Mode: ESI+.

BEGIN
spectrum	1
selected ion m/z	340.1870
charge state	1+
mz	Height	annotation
84.0446	16	C4H6NO+
86.0966	86	C5H12N+
91.0543	3
132.1020	62	C6H14NO2+
172.9784	3
173.9377	2
181.0971	100	C9H13N2O2+
184.0762	5	C12H10NO+
209.0922	68	C10H13N2O3+
229.1553	10	C11H21N2O3+
244.0968	4	C14H14NO3+ (C2H12N2O2 lost)
268.1116	3
284.9797	3
304.1170	5
340.1920	4
END
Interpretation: C16H26N3O5+; most likely C16H25N3O5 as [M+H]+. No structure assigned. Estimated probability 0.74. RT = 372 s.
Possible structures for C16H25N3O5 [M+H]+ (probability): CC(C)CC(NC(=O)C1CCCN1C(=O)C1CCC(=O)N1)C(=O)O (in silico), p=0.08; CCC(C)C(NC(=O)C1CCCN1C(=O)C1CCC(=O)N1)C(=O)O (in silico), p=0.06; none of these, p=0.86

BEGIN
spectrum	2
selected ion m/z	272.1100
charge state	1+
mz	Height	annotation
88.0395	2
111.0309	3
126.0550	4	C6H8NO2+
131.0341	2
140.0342	100	C6H6NO3+
156.1024	2
170.0451	12	C7H8NO4+
192.9104	3
208.0966	2
226.1074	21	C11H16NO4+ (CH2O2 lost)
228.1232	16	C11H18NO4+ (CO2 lost)
254.1023	8	C12H16NO5+ (H2O lost)
272.1131	27	C12H18NO6+ precursor
END
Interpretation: Tentative composition C12H18NO6+. Estimated probability 0.76. RT = 352 s

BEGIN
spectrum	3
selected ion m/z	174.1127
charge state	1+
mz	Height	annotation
86.0966	100	C5H12N+ (C3H4O3 lost)
114.0913	3
128.1070	23	C7H14NO+ (CH2O2 lost)
132.1019	32	C6H14NO2+ (C2H2O lost)
END
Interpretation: Tentatively N-acetyl-l-leucine, CC(=O)NC(CC(C)C)C(=O)O or a related isomer (C8H15NO3, [M+H]+). Likely class: Carboxylic acids and derivatives. Estimated probability 0.57. RT = 339 s.
Possible structures for C8H15NO3 [M+H]+ (probability): N-acetyl-l-leucine, CC(=O)NC(CC(C)C)C(=O)O, p=0.57; N-Acetyl-allo-isoleucine, CCC(C)C(NC(C)=O)C(=O)O, p=0.06; none of these, p=0.37

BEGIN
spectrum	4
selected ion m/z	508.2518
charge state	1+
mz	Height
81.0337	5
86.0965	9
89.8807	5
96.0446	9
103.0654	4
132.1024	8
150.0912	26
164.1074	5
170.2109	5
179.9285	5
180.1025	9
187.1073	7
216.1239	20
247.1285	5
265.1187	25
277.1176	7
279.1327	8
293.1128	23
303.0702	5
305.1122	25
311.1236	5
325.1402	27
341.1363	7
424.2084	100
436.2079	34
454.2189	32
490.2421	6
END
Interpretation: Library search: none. No formula scored well. Precursor loses 3 H2O to 454.2189. By mass alone: 164.1074 C10H14NO+, 132.1024 C6H14NO2+, 96.0446 C5H6NO+, 86.0965 C5H12N+. RT = 344 s

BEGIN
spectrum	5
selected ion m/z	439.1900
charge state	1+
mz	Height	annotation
81.0337	70	C5H5O+
97.0284	15	C5H5O2+
99.0442	11	C5H7O2+
103.0393	11	C4H7O3+
109.0286	5	C6H5O2+
112.1121	23	C7H14N+
127.0390	11	C6H7O3+
158.1179	6	C8H16NO2+
169.0493	3
182.1389	3
196.0970	51	C10H14NO3+
224.0919	10	C11H14NO4+
229.0714	37	C10H13O6+
242.1024	100	C11H16NO5+
247.0815	19	C10H15O7+
327.0451	3
340.1403	4	C16H22NO7+ (CH9NO4 lost)
358.1473	4
363.2289	3
386.1461	13	C17H24NO9+ (2 H2O + NH3 lost)
404.1571	22	C17H26NO10+ (H2O + NH3 lost)
422.1665	3
END
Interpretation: C17H31N2O11+; most likely C17H27NO11 as [M+NH4]+. No structure assigned. Estimated probability 0.71. RT = 361 s

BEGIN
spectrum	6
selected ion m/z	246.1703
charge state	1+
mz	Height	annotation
86.0966	11	C5H12N+
98.0604	6	C5H8NO+
100.0394	24	C4H6NO2+
102.0550	23	C4H8NO2+
112.0759	13	C6H10NO+
122.0965	11	C8H12N+
126.0912	17	C7H12NO+
128.1068	11	C7H14NO+
130.0500	32	C5H8NO3+
130.1231	18	C7H16NO+
140.1069	18	C8H14NO+
141.1150	4
142.1229	48	C8H16NO+
144.0654	9	C6H10NO3+
146.0448	25	C5H8NO4+
150.0917	16	C9H12NO+ (C3H12O3 lost)
154.0866	22
158.0452	22
158.1175	17	C8H16NO2+ (C4H8O2 lost)
168.1019	13	C9H14NO2+ (C3H10O2 lost)
182.0814	16
186.1126	100	C9H16NO3+ (C3H8O lost)
187.1199	25
193.1223	5	C12H17O2+ (2 H2O + NH3 lost)
200.0918	15
200.1284	86	C10H18NO3+ (C2H6O lost)
214.1077	46
228.1231	6
END
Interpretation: Tentative composition C12H24NO4+. Estimated probability 0.78. RT = 346 s

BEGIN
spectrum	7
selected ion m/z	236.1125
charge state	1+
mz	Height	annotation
159.0654	100	C7H11O4+ (C2H7NO2 lost)
190.0862	6
218.0815	12
END
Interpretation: [M+NH4]+ of C9H14O6; best candidate, uncertain: triacetin, CC(=O)OCC(COC(C)=O)OC(C)=O. Estimated probability 0.62. RT = 343 s.
Possible structures for C9H14O6 [M+NH4]+ (probability): triacetin, CC(=O)OCC(COC(C)=O)OC(C)=O, p=0.62; none of these, p=0.38

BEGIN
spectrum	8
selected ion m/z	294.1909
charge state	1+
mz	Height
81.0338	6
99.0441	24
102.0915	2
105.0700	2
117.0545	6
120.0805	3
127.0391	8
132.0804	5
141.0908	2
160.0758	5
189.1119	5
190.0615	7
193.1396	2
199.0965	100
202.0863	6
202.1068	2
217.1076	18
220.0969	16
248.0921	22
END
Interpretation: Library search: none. Tentative formulas, best first: C13H28NO6+ (score 0.48, explains 71%). By mass alone: 117.0545 C5H9O3+, 81.0338 C5H5O+. RT = 355 s

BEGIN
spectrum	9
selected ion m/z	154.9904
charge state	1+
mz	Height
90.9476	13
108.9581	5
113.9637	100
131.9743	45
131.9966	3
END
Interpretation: Likely inorganic or metal-containing ion. Estimated probability 0.80. RT = 354 s

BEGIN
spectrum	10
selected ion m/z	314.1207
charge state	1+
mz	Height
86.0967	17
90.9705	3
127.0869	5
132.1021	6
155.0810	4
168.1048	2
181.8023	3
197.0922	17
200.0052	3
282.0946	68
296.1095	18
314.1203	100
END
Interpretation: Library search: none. Tentative formulas, best first: C18H20NO2S+ (score 0.50, explains 56%). The first would be C18H19NO2S as [M+H]+. If C18H20NO2S+: main product ions: 296.1095 C18H18NOS+, 282.0946 C17H16NOS+, 132.1021 C6H14NO2+, 86.0967 C5H12N+. Precursor loses H2O to 296.1095, CH4O to 282.0946. RT = 345 s

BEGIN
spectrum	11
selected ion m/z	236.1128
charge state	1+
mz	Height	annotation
117.0550	3
159.0652	100	C7H11O4+ (C2H7NO2 lost)
176.0709	21
204.0659	13
218.0830	3
END
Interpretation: The ion is C9H18NO6+. This scan alone may not settle the call. Estimated probability 0.90. RT = 370 s.
Possible structures for C9H14O6 [M+NH4]+ (probability): triacetin, CC(=O)OCC(COC(C)=O)OC(C)=O, p=0.31; none of these, p=0.69

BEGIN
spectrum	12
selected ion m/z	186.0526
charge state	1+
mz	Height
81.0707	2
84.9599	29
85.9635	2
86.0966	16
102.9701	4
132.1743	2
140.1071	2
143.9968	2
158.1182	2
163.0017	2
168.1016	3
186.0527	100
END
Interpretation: Tentative composition C9H9NNaO2+. This ion alone may not settle the call. RT = 340 s

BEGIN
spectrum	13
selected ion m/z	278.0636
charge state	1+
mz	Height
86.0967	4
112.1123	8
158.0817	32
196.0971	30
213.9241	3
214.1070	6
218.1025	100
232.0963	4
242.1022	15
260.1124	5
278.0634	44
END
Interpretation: The ion is C11H13NNaO6+. This ion alone may not settle the call. Much of the strong signal is not assigned to this ion. RT = 354 s

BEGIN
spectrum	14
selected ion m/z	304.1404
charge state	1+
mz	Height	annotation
86.0966	34	C5H12N+
88.0394	13	C3H6NO2+
115.0389	30	C5H7O3+
116.0343	5	C4H6NO3+
130.0500	3
144.0290	7	C5H6NO4+
144.1015	3
146.1175	6	C7H16NO2+
148.0604	4
156.1021	15	C8H14NO2+
158.0450	4
176.0551	52	C6H10NO5+
184.0977	14	C9H14NO3+
187.7713	3
212.0922	29	C10H14NO4+ (C3H8O3 lost)
216.1235	32	C10H18NO4+ (C3H4O3 lost)
226.1075	6	C11H16NO4+ (C2H6O3 lost)
244.1179	100	C11H18NO5+ (C2H4O2 lost)
272.1116	6
273.8405	3
END
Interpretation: Tentative composition C13H22NO7+. Estimated probability 0.51. RT = 366 s

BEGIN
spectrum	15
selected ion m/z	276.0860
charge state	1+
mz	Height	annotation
84.0447	39	C4H6NO+
90.9765	3
91.0543	5	C7H7+
96.0445	3
99.9870	4
103.0543	6	C8H7+
107.0490	22	C7H7O+
119.0492	22	C8H7O+
121.0647	29	C8H9O+
123.0438	43	C7H7O2+
128.0344	16	C5H6NO3+
131.0491	6	C9H7O+
146.0964	7	C10H12N+
147.0441	35	C9H7O2+
165.0548	49	C9H9O3+
166.0562	3
170.0606	4
184.0764	13	C12H10NO+ (C2H4O4 lost)
202.0866	32	C12H12NO2+ (C2H2O3 lost)
211.9842	4
212.0710	37	C13H10NO2+ (CH2O2 + H2O lost)
230.0817	78	C13H12NO3+ (CH2O2 lost)
230.1017	8
230.1356	4
248.0920	100	C13H14NO4+ (CO lost)
276.0870	43	C14H14NO5+ precursor
END
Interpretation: Tentative composition C14H14NO5+. This scan alone may not settle the call. Estimated probability 0.56. RT = 374 s

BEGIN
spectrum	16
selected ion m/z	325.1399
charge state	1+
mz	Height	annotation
81.0336	10	C5H5O+
99.0441	5	C5H7O2+
175.0865	5	C10H11N2O+
191.0815	100	C10H11N2O2+ from *n1c(=O)c(=O)[nH]c2cc(C)c(C)cc21
307.1284	36	C15H19N2O5+ (H2O lost)
325.1414	23	C15H21N2O6+ precursor
END
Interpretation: Likely Quinoxalinedione + 2Methyl +, Cc1cc2[nH]c(=O)c(=O)n(CC(O)C(O)C(O)CO)c2cc1C (C15H20N2O6, [M+H]+). Likely class: Diazanaphthalenes. Estimated probability 0.84. RT = 370 s.
Possible structures for C15H20N2O6 [M+H]+ (probability): Quinoxalinedione + 2Methyl +, Cc1cc2[nH]c(=O)c(=O)n(CC(O)C(O)C(O)CO)c2cc1C, p=0.84; none of these, p=0.16

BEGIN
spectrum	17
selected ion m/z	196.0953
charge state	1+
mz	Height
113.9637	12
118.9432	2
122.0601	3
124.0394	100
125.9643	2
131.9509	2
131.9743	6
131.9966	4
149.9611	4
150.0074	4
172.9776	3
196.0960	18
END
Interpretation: Tentative composition C8H15NNaO3+. This ion alone may not settle the call. RT = 345 s

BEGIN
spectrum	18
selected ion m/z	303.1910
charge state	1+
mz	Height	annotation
84.0810	12	C5H10N+
144.1019	100	C7H14NO2+
159.0587	3
303.1916	6	C14H27N2O5+ precursor
END
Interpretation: Tentative composition C14H27N2O5+. This scan alone may not settle the call. Estimated probability 0.70. RT = 362 s

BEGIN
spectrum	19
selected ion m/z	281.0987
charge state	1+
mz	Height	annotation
111.0443	9	C6H7O2+
171.0630	100	C6H12NaO4+
189.1028	2
190.0864	21
235.1080	13
236.0923	4
281.0990	38	C12H18NaO6+ precursor
END
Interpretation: Tentative composition C12H18NaO6+. This ion alone may not settle the call. Estimated probability 0.64. RT = 341 s

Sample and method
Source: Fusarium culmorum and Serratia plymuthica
Instrument: Q-Exactive
Preparation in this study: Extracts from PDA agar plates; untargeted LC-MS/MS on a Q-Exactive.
This injection: treatment: co-culture interaction zone; medium: PDA agar
Title: Fusarium - Serratia Interaction
